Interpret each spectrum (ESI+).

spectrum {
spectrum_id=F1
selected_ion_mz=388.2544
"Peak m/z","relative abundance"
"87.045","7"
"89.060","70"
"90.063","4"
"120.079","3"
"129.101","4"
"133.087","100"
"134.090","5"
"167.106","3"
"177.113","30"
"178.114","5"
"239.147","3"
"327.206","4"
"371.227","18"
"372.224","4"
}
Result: [M+NH4]+ of C16H34O9, probably Octaethylene glycol, OCCOCCOCCOCCOCCOCCOCCOCCO. Class: Organooxygen compounds. (p = 0.89). RT = 3.3 min.
Fragment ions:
m/z 89.060 C4H9O2+ from *CCOCCO
m/z 133.087 C6H13O3+ from *CCOCCOCCO
m/z 177.113 C8H17O4+ from *CCOCCOCCOCCO
m/z 371.227 C16H35O9+ loss of NH3
m/z 372.224 C15H34NO9+ loss of CH4
Structure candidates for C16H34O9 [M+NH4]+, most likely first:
0.89 Octaethylene glycol, OCCOCCOCCOCCOCCOCCOCCOCCO
0.11 not listed

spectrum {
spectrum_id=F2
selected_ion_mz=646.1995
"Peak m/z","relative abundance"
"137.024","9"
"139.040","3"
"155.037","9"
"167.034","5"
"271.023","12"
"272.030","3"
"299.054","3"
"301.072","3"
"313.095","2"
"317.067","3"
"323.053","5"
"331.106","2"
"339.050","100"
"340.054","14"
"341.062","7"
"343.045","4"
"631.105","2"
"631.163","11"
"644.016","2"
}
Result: Best ion formula, uncertain: C27H36NO17+. (p = 0.56). RT = 3.4 min.
Fragment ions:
m/z 137.024 C7H5O3+
m/z 167.034 C8H7O4+
m/z 339.050 C18H11O7+
m/z 343.045 C17H11O8+

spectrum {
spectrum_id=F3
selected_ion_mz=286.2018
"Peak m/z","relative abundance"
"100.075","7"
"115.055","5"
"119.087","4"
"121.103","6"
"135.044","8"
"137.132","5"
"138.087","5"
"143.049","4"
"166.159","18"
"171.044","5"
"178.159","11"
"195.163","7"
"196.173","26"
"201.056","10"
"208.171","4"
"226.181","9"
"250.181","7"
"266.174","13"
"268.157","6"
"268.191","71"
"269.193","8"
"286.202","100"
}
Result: Best ion formula, uncertain: C15H28NO4+. The call may need more than this one scan. (p = 0.77). RT = 3.4 min.
Fragment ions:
m/z 115.055 C9H7+
m/z 135.044 C8H7O2+
m/z 137.132 C10H17+
m/z 143.049 C10H7O+
m/z 166.159 C11H20N+
m/z 178.159 C12H20N+
m/z 208.171 C13H22NO+ loss of C2H6O3
m/z 226.181 C13H24NO2+ loss of C2H4O2
m/z 250.181 C15H24NO2+ loss of 2 H2O
m/z 268.191 C15H26NO3+ loss of H2O
m/z 286.202 C15H28NO4+ precursor

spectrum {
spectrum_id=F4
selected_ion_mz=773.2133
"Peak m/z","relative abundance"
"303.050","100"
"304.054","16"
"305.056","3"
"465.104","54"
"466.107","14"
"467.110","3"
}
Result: [M+H]+ of C33H40O21; a weak lead is CC1OC(OCC2OC(Oc3cc(O)c4c(=O)c(OC5OC(CO)C(O)C(O)C5O)c(-c5ccc(O)c(O)c5)oc4c3)C(O)C(O)C2O)C(O)C(O)C1O or something close to it. Class: Flavonoids. (p = 0.53). RT = 3.5 min.
Fragment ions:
m/z 303.050 C15H11O7+
m/z 465.104 C21H21O12+

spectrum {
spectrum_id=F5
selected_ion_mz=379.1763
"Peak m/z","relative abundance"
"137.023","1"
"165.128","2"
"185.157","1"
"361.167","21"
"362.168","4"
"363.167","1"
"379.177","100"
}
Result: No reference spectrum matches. Ranked ion formulas (unconfirmed): C21H23N4O3+ (64% of fragment height). Small ions: 165.128 C11H17O+. RT = 3.5 min

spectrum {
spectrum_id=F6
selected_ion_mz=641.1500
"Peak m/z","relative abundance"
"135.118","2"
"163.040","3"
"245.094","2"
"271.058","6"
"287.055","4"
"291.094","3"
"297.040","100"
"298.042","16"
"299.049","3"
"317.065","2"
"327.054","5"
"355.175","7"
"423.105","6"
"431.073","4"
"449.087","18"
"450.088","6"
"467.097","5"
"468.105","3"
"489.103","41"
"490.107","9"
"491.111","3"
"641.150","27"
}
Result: Best ion formula, uncertain: C31H29O15+. (p = 0.82). RT = 3.6 min.
Fragment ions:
m/z 297.040 C16H9O6+
m/z 449.087 C24H17O9+
m/z 467.097 C24H19O10+
m/z 489.103 C23H21O12+
m/z 641.150 C31H29O15+ precursor

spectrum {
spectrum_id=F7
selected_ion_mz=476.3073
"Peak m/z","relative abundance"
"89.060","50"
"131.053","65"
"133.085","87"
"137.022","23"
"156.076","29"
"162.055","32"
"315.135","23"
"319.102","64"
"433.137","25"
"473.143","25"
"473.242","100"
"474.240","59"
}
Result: Best ion formula, uncertain: C20H46NO11+. RT = 3.6 min

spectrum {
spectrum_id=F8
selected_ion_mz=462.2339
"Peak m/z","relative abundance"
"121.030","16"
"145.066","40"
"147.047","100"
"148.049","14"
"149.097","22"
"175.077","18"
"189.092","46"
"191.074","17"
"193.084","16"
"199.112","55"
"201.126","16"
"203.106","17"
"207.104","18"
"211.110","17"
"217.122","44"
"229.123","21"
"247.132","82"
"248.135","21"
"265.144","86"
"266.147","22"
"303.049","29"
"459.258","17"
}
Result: Ion C21H36NO10+, likely [M+NH4]+ of C21H32O10; structure open. RT = 3.7 min

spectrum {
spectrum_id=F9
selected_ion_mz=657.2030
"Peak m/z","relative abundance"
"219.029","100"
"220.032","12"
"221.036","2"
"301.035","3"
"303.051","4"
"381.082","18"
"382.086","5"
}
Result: Ion C29H37O17+, likely [M+H]+ of C29H36O17; structure open. (p = 0.87). RT = 3.8 min.
Fragment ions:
m/z 219.029 C11H7O5+
m/z 303.051 C15H11O7+
m/z 381.082 C17H17O10+

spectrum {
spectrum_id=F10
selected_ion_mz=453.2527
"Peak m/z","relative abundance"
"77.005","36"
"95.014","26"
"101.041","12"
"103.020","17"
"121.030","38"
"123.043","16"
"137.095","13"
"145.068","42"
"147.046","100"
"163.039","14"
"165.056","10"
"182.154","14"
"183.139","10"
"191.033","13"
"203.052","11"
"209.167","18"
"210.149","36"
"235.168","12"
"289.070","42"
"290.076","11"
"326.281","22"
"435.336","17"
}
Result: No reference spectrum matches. No formula scored well. RT = 3.8 min

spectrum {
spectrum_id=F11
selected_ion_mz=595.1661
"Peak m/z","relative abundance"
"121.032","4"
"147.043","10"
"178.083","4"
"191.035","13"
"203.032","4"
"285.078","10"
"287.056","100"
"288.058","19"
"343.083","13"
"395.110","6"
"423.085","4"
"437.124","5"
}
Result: [M]+ of C27H31O15; a weak lead is Cyanidin-3-O-rutinoside, CC1OC(OCC2OC(Oc3cc4c(O)cc(O)cc4[o+]c3-c3ccc(O)c(O)c3)C(O)C(O)C2O)C(O)C(O)C1O or something close to it. Class: Flavonoids. (p = 0.58). RT = 3.9 min.
Fragment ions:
m/z 147.043 C9H7O2+
m/z 287.056 C15H11O6+
m/z 343.083 C18H15O7+
m/z 437.124 C24H21O8+
Structure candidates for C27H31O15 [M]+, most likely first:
0.34 Cyanidin-3-O-rutinoside, CC1OC(OCC2OC(Oc3cc4c(O)cc(O)cc4[o+]c3-c3ccc(O)c(O)c3)C(O)C(O)C2O)C(O)C(O)C1O
0.66 not listed

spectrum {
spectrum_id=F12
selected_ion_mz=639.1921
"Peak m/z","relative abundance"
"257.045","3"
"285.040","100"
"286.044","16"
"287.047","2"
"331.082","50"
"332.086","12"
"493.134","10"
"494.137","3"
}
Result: [M+H]+ of C29H34O16; probably Ombuoside, COc1cc(O)c2c(=O)c(OC3OC(COC4OC(C)C(O)C(O)C4O)C(O)C(O)C3O)c(-c3ccc(OC)c(O)c3)oc2c1 or a near isomer. Class: Flavonoids. (p = 0.78). RT = 3.9 min.
Fragment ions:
m/z 285.040 C15H9O6+
m/z 331.082 C17H15O7+
m/z 493.134 C23H25O12+

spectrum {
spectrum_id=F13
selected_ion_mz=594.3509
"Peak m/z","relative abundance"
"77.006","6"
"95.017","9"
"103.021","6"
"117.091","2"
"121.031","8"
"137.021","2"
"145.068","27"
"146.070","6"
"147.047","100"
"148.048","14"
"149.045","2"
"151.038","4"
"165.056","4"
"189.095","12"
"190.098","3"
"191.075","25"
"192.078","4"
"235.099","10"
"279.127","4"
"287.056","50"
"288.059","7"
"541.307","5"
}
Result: Best ion formula, uncertain: C28H52NO12+. Another ion of the same compound would help confirm this. Much of the strong signal is not assigned to this ion. RT = 4.0 min

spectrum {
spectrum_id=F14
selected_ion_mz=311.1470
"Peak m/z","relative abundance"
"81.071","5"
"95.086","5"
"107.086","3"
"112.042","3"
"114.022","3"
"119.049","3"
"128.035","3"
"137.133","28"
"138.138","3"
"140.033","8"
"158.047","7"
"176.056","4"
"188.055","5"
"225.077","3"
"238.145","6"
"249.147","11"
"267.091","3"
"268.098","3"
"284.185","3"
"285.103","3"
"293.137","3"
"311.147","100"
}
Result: Ion formula C14H24NaO6+; adduct and structure open. Another ion of the same compound would help confirm this. RT = 4.0 min

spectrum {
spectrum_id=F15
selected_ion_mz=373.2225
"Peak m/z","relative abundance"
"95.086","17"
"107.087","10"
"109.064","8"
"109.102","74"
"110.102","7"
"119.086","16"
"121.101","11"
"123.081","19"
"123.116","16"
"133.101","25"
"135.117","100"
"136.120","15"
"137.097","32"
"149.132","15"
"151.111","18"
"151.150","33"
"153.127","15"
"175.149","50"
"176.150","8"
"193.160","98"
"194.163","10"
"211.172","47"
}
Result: Ion C19H33O7+, likely [M+H]+ of C19H32O7; structure open. Class: Fatty Acyls. (p = 0.97). RT = 4.1 min.
Fragment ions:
m/z 95.086 C7H11+
m/z 109.064 C7H9O+
m/z 109.102 C8H13+
m/z 119.086 C9H11+
m/z 121.101 C9H13+
m/z 123.081 C8H11O+
m/z 123.116 C9H15+
m/z 133.101 C10H13+
m/z 135.117 C10H15+
m/z 137.097 C9H13O+
m/z 149.132 C11H17+
m/z 153.127 C10H17O+
Structure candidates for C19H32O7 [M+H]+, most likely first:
0.12 CC1=CC(=O)CC(C)(C)C1CCC(C)OC1OC(CO)C(O)C(O)C1O
0.88 not listed

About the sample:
Source given for the study: food metagenome
MS platform: maXis
Study design: Untargeted LC-MS/MS foodomics survey of many different foods (plants, meats, fish, teas, nuts) extracted with ethanol. Each sample is a different food item, so the design is a catalogue of food types rather than an intervention.
Run details: material: orchard view cherry; setting: food; food type: Cherries_sweet_raw_Queen_Anne_Bing; method: C18 RP-UHPLC, positive mode, Bruker maXis Impact; extract: ethanol
Dataset: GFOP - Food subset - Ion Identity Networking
Tags: GFOP, Food, FoodOmics, untargeted metabolomics
Accession: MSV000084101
